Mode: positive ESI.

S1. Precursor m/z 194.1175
Vs over 70%: m/z 194.1175 [C11H16NO2+ precursor]
S 30 to 70%: m/z 135.0440 [C8H7O2+ (C3H9N lost)]
M 10 to 30%: m/z 58.0656 [C3H8N+ (C8H8O2 lost)], 138.0661
W up to 10%: m/z 107.0488 [C7H7O+ (C4H9NO lost)], 110.0711, 136.0473
What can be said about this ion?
Tentatively (4-carboxyphenyl)methyl-trimethylazanium, C[N+](C)(C)Cc1ccc(C(=O)O)cc1 (C11H16NO2, [M]+). It comes off at 1.9 min.
Possible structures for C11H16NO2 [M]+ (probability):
(4-carboxyphenyl)methyl-trimethylazanium, C[N+](C)(C)Cc1ccc(C(=O)O)cc1: 0.57
(3-carboxyphenyl)methyl-trimethylazanium, C[N+](C)(C)Cc1cccc(C(=O)O)c1: 0.06
something else: 0.37

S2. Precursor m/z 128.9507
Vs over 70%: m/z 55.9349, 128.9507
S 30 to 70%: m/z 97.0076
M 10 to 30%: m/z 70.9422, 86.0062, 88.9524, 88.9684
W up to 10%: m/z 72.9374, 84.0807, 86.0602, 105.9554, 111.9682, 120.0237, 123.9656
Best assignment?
Reads as inorganic or metal-containing ion. It comes off at 2.2 min.

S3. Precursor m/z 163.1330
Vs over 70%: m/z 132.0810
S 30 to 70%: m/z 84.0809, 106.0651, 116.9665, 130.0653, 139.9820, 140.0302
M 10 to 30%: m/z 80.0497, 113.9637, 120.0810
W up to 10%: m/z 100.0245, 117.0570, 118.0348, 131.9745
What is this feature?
No formula scored well. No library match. It comes off at 3.0 min.

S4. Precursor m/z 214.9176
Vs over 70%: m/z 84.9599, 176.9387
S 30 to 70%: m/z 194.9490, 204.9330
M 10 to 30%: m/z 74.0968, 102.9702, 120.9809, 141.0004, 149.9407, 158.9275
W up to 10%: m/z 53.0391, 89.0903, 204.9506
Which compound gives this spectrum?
Reads as inorganic or metal-containing ion. It comes off at 2.9 min.

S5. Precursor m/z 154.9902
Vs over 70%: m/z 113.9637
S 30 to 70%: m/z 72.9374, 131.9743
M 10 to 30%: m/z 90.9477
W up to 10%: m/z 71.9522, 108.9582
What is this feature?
Reads as inorganic or metal-containing ion. It comes off at 3.1 min.

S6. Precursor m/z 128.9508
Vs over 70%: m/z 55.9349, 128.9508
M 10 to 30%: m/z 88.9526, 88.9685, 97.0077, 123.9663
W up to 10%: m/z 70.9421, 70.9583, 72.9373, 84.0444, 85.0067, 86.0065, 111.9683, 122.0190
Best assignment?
Reads as inorganic or metal-containing ion. It comes off at 3.2 min.

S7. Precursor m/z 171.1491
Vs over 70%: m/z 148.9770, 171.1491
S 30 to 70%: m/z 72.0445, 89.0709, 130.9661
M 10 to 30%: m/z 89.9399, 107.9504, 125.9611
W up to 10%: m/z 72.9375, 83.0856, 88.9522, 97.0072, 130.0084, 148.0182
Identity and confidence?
Tentative composition C9H19N2O+. It comes off at 2.1 min.

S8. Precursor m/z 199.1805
Vs over 70%: m/z 74.0968 [C4H12N+ (C7H11NO lost)]
S 30 to 70%: m/z 199.1807 [C11H23N2O+ precursor]
M 10 to 30%: m/z 100.0757 [C5H10NO+ (C6H13N lost)], 146.9626, 176.9803
W up to 10%: m/z 51.9026, 75.1001, 83.0860, 122.8593, 125.0031, 128.9519, 175.9861
Identity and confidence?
Likely formula C11H22N2O ([M+H]+, ion C11H23N2O+). This scan alone may not settle the call. It comes off at 2.5 min.
Possible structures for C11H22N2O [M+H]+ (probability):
3-cyclohexyl-1,1-diethylurea, CCN(CC)C(=O)NC1CCCCC1: 0.16
something else: 0.84

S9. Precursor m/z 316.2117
Vs over 70%: m/z 102.0913 [C5H12NO+]
S 30 to 70%: m/z 316.2117 [C16H30NO5+ precursor]
M 10 to 30%: m/z 123.1168 [C9H15+ (C7H15NO5 lost)]
W up to 10%: m/z 62.0604 [C2H8NO+], 80.9100, 81.0701 [C6H9+], 150.9408, 208.9156
Best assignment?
Likely formula C16H29NO5 ([M+H]+, ion C16H30NO5+). It comes off at 2.0 min.
Possible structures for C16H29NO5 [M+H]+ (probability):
COC(=O)CCC(=O)OCCN1C(C)(C)CC(O)CC1(C)C: 0.11
CC1(C)CC(OC(=O)CCCC(=O)O)CC(C)(C)N1CCO (in silico): 0.03
COC(=O)CCC(=O)OC1CC(C)(C)N(CCO)C(C)(C)C1 (in silico): 0.03
something else: 0.83

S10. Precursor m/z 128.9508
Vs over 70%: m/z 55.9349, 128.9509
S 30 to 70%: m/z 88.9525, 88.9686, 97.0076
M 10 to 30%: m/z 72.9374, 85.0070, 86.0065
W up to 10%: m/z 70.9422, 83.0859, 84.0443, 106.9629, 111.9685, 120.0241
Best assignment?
Reads as inorganic or metal-containing ion. It comes off at 2.7 min.

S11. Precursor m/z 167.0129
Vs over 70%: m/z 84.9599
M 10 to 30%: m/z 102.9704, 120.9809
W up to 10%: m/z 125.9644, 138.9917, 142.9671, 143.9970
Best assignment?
Reads as inorganic or metal-containing ion. It comes off at 2.8 min.

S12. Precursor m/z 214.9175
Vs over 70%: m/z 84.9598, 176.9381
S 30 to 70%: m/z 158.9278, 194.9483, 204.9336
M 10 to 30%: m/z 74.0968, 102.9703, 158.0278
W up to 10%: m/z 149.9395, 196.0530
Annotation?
Reads as inorganic or metal-containing ion. It comes off at 2.4 min.

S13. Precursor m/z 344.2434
Vs over 70%: m/z 130.1227 [C7H16NO+], 344.2414 [C18H34NO5+ precursor]
S 30 to 70%: m/z 123.1168 [C9H15+]
W up to 10%: m/z 114.8545, 232.9279
Annotation?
Likely formula C18H33NO5 ([M+H]+, ion C18H34NO5+). This scan alone may not settle the call. It comes off at 3.0 min.

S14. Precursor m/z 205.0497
Vs over 70%: m/z 175.0390 [C10H7O3+ (CH2O lost)], 205.0500 [C11H9O4+ precursor]
M 10 to 30%: m/z 84.9598
W up to 10%: m/z 147.0447 [C9H7O2+ (C2H2O2 lost)], 165.1680, 200.9670
Identity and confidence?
Tentative composition C11H9O4+. It comes off at 3.0 min.
Possible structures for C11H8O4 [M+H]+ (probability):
2-(7-methoxy-1-benzofuran-2-yl)-2-oxoacetaldehyde, COc1cccc2cc(C(=O)C=O)oc12: 0.08
2,2-bis(furan-2-yl)propanedial, O=CC(C=O)(c1ccco1)c1ccco1: 0.07
3-(1,3-benzodioxol-5-yl)-2H-furan-5-one, O=C1C=C(c2ccc3c(c2)OCO3)CO1: 0.06
6-methyl-[1,3]dioxolo[4,5-h]chromen-8-one, Cc1cc(=O)oc2c3c(ccc12)OCO3: 0.05
something else: 0.74

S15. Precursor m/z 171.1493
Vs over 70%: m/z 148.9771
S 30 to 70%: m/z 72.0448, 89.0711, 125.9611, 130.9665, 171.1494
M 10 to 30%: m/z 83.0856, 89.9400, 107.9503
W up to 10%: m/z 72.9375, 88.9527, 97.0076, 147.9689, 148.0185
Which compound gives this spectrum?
Tentative composition C9H19N2O+. Much of the strong signal is not assigned to this ion. It comes off at 2.6 min.

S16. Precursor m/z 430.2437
Vs over 70%: m/z 216.1232 [C10H18NO4+]
M 10 to 30%: m/z 115.0391 [C5H7O3+], 123.1168 [C9H15+], 159.0651 [C7H11O4+], 430.2435 [C21H36NO8+ precursor]
W up to 10%: m/z 81.0700 [C6H9+], 84.0810 [C5H10N+ tetrahydropyridinium (piperidine type)], 99.0440 [C5H7O2+], 102.0912 [C5H12NO+], 176.0922 [C7H14NO4+], 217.1266, 242.1385
What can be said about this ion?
[M+H]+ of C21H35NO8, probably COC(=O)CCC(=O)OCCN1C(C)(C)CC(OC(=O)CCC(=O)OC)CC1(C)C. It comes off at 3.1 min.
Possible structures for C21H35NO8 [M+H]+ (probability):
COC(=O)CCC(=O)OCCN1C(C)(C)CC(OC(=O)CCC(=O)OC)CC1(C)C: 0.78
something else: 0.22

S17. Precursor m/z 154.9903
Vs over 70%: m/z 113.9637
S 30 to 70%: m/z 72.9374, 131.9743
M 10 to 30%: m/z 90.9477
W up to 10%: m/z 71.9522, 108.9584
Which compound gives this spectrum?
Reads as inorganic or metal-containing ion. It comes off at 2.6 min.

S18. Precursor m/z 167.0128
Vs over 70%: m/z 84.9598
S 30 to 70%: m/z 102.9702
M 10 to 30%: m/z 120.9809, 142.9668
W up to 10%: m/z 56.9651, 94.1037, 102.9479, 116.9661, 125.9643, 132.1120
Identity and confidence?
Likely calcium adduct ion: CaC5H7N2O2+. It comes off at 1.8 min.

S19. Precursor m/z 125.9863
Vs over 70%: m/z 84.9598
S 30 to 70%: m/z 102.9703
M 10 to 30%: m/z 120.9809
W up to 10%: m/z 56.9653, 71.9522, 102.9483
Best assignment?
Likely calcium adduct ion: CaC3H4NO2+. It comes off at 2.7 min.

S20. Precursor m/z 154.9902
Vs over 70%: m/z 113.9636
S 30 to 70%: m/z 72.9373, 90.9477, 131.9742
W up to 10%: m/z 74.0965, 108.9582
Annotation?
Reads as inorganic or metal-containing ion. It comes off at 2.1 min.

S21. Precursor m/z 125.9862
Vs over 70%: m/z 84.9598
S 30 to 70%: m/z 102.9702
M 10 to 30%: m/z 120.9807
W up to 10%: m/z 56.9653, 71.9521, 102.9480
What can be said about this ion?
Likely calcium adduct ion: CaC3H4NO2+. It comes off at 2.1 min.

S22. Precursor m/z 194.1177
Vs over 70%: m/z 194.1176 [C11H16NO2+ precursor]
S 30 to 70%: m/z 135.0441 [C8H7O2+ (C3H9N lost)]
M 10 to 30%: m/z 58.0656 [C3H8N+ (C8H8O2 lost)], 138.0662
W up to 10%: m/z 71.9522, 107.0492 [C7H7O+ (C4H9NO lost)], 136.0476
What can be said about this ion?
Tentatively (4-carboxyphenyl)methyl-trimethylazanium, C[N+](C)(C)Cc1ccc(C(=O)O)cc1 (C11H16NO2, [M]+). It comes off at 3.0 min.
Possible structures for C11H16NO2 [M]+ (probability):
(4-carboxyphenyl)methyl-trimethylazanium, C[N+](C)(C)Cc1ccc(C(=O)O)cc1: 0.57
(3-carboxyphenyl)methyl-trimethylazanium, C[N+](C)(C)Cc1cccc(C(=O)O)c1: 0.06
something else: 0.37

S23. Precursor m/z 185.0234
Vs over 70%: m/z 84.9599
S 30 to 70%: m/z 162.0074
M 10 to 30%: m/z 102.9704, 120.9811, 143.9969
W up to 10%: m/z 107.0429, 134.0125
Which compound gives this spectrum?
Likely calcium adduct ion: CaC5H9N2O3+. It comes off at 3.2 min.

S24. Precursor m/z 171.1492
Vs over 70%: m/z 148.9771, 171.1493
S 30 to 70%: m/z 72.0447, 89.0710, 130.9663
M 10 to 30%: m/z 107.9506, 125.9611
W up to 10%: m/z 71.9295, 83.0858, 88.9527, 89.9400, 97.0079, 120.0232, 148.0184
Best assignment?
Tentative composition C9H19N2O+. It comes off at 3.1 min.

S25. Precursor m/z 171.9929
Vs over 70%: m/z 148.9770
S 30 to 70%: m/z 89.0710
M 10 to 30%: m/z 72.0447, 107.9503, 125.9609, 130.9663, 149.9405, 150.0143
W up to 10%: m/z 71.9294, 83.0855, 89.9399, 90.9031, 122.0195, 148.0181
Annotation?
Reads as inorganic or metal-containing ion. It comes off at 2.4 min.

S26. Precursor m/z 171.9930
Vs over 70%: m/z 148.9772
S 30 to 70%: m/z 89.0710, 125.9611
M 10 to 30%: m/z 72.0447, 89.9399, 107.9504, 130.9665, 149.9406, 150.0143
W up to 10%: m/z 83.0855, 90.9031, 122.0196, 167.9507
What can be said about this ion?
Reads as inorganic or metal-containing ion. It comes off at 3.0 min.

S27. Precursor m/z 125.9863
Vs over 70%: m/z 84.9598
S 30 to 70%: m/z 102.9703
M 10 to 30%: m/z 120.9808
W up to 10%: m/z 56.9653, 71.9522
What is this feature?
Likely calcium adduct ion: CaC3H4NO2+. It comes off at 3.2 min.

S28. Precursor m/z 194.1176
Vs over 70%: m/z 194.1176 [C11H16NO2+ precursor]
S 30 to 70%: m/z 135.0441 [C8H7O2+ (C3H9N lost)]
M 10 to 30%: m/z 58.0656 [C3H8N+ (C8H8O2 lost)], 138.0661
W up to 10%: m/z 107.0491 [C7H7O+ (C4H9NO lost)], 136.0475
What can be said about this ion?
Tentatively (4-carboxyphenyl)methyl-trimethylazanium, C[N+](C)(C)Cc1ccc(C(=O)O)cc1 (C11H16NO2, [M]+). It comes off at 2.4 min.
Possible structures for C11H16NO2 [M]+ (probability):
(4-carboxyphenyl)methyl-trimethylazanium, C[N+](C)(C)Cc1ccc(C(=O)O)cc1: 0.57
(3-carboxyphenyl)methyl-trimethylazanium, C[N+](C)(C)Cc1cccc(C(=O)O)c1: 0.06
something else: 0.37

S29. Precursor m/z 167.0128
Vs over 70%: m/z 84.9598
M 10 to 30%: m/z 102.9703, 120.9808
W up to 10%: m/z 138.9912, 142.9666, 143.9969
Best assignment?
Reads as inorganic or metal-containing ion. It comes off at 2.3 min.

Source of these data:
Instrument: Q Exactive
Sample metadata: method: C18 reverse phase, positive ESI, Q Exactive; run type: standard
Data set: ONR Primary Bile acids
Repository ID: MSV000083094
